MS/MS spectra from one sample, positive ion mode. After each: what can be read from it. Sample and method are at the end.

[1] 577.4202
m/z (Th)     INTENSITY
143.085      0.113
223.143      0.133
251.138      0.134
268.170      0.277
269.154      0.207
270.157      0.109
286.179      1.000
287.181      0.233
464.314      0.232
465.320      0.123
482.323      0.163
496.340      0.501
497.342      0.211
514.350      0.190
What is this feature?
Ranked ion formulas (unconfirmed): C33H57N2O6+ 0.26. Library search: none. Retention 381 s.

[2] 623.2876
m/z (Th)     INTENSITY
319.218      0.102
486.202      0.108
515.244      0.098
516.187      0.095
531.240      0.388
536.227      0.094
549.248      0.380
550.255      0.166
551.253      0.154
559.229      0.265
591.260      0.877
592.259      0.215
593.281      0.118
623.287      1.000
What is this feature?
Tentative composition C36H39N4O6+. (p = 0.78). Retention 486 s.
Fragment ions: 319.218 C22H27N2+; 486.202 C28H28N3O5+; 531.240 C33H31N4O3+; 549.248 C33H33N4O4+; 550.255 C35H36NO5+; 551.253 C34H35N2O5+; 591.260 C35H35N4O5+; 623.287 C36H39N4O6+ precursor
Structure candidates for C36H38N4O6 [M+H]+, most likely first: C=Cc1c2[nH]c(c1C)C=C1NC(=C3c4[nH]c(c(C)c4C(=O)C3C(=O)OC)C=c3[nH]c(c(C=O)c3CC)=C2)C(CCC(=O)OC)C1C (0.13); COC(=O)CCC1=C(C)C2=NC1=CC1=NC(=CC3=NC(=Cc4[nH]c(c(=C(C)O)c4C)=C2)C(C(C)=O)=C3C)C(C)=C1CCC(=O)OC (0.12); COC(=O)CCC1=C(C)c2cc3[nH]c(cc4[nH]c(cc5nc(cc1n2)C(CCC(=O)OC)=C5C)c(C1CO1)c4C)c(C1CO1)c3C (0.08); COC(=O)CCC1=C(C)c2cc3[nH]c(cc4nc(cc5[nH]c(cc1n2)c(CCC(=O)OC)c5C)C(C1CO1)=C4C)c(C1CO1)c3C (0.06); COC(=O)CCc1c(C)c2cc3nc(cc4nc(cc5[nH]c(cc1[nH]2)c(CCC(=O)OC)c5C)C(C1CO1)=C4C)C(C1CO1)=C3C (0.04); other (0.57)

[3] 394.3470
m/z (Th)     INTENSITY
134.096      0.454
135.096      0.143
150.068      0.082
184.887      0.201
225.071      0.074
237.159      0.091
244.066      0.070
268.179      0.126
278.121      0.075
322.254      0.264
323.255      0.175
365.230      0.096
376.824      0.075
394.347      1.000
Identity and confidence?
[M+H]+ of C28H43N; a weak lead is DODPA, CC(C)(C)CC(C)(C)c1ccc(Nc2ccc(C(C)(C)CC(C)(C)C)cc2)cc1 or something close to it. Retention 585 s.

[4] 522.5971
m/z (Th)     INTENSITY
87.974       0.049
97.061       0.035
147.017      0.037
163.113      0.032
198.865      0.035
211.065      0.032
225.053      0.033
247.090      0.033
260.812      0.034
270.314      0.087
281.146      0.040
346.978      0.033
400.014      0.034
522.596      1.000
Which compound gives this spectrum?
Tentative composition C36H76N+. Retention 673 s.

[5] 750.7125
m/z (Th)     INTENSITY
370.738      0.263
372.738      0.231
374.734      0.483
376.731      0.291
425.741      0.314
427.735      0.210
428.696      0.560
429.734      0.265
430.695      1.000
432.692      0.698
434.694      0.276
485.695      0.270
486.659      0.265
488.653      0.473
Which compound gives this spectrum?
Tentative composition C51H92NO2+. Some main peaks are unassigned, so the spectrum may be mixed. Retention 679 s.

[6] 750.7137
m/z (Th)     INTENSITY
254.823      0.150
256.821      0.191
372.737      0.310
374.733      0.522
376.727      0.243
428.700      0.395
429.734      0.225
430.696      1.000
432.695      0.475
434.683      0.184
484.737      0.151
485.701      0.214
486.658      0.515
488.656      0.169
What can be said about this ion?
Tentative composition C51H92NO2+. Some main peaks are unassigned, so the spectrum may be mixed. Retention 709 s.

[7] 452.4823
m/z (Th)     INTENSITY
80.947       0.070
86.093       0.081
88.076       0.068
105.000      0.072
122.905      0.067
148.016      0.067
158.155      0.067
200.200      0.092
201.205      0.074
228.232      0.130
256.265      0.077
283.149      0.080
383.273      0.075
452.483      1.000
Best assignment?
Tentative composition C30H62NO+. Retention 715 s.

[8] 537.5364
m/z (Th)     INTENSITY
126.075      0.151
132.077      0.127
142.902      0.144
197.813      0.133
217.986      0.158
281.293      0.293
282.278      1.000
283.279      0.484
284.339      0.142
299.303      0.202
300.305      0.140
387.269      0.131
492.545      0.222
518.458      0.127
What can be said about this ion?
Ion C34H69N2O2+, likely [M+H]+ of C34H68N2O2; structure open. Retention 730 s.

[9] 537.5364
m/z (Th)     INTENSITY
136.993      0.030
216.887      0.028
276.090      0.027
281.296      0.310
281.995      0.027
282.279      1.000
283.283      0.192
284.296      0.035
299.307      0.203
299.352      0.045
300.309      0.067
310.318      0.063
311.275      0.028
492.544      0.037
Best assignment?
Ion C34H69N2O2+, likely [M+H]+ of C34H68N2O2; structure open. This scan alone may not settle the call. (p = 0.77). Retention 733 s.
Fragment ions: 281.296 C18H37N2+; 282.279 C18H36NO+; 299.307 C18H39N2O+
Structure candidates for C34H68N2O2 [M+H]+, most likely first: N-[2-(hexadecanoylamino)ethyl]hexadecanamide, CCCCCCCCCCCCCCCC(=O)NCCNC(=O)CCCCCCCCCCCCCCC (0.27); 2-hexyl-N-[2-(2-hexyldecanoylamino)ethyl]decanamide, CCCCCCCCC(CCCCCC)C(=O)NCCNC(=O)C(CCCCCC)CCCCCCCC (0.03); other (0.70)

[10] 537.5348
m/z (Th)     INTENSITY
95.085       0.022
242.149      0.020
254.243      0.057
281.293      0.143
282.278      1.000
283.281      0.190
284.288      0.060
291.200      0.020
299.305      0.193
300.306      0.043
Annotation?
Ion C34H69N2O2+, likely [M+H]+ of C34H68N2O2; structure open. This scan alone may not settle the call. (p = 0.77). Retention 735 s.
Fragment ions: 281.293 C18H37N2+; 282.278 C18H36NO+; 299.305 C18H39N2O+
Structure candidates for C34H68N2O2 [M+H]+, most likely first: N-[2-(hexadecanoylamino)ethyl]hexadecanamide, CCCCCCCCCCCCCCCC(=O)NCCNC(=O)CCCCCCCCCCCCCCC (0.27); 2-hexyl-N-[2-(2-hexyldecanoylamino)ethyl]decanamide, CCCCCCCCC(CCCCCC)C(=O)NCCNC(=O)C(CCCCCC)CCCCCCCC (0.03); other (0.70)

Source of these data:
Organism or sample type: Porites
Instrument: maXis
Study design: Coral (Porites) samples were collected to allow 3D visualization of the coral metabolome.
Material: coral tissue
Data set: 3D Coral Metabolomics
Keywords: coral
MassIVE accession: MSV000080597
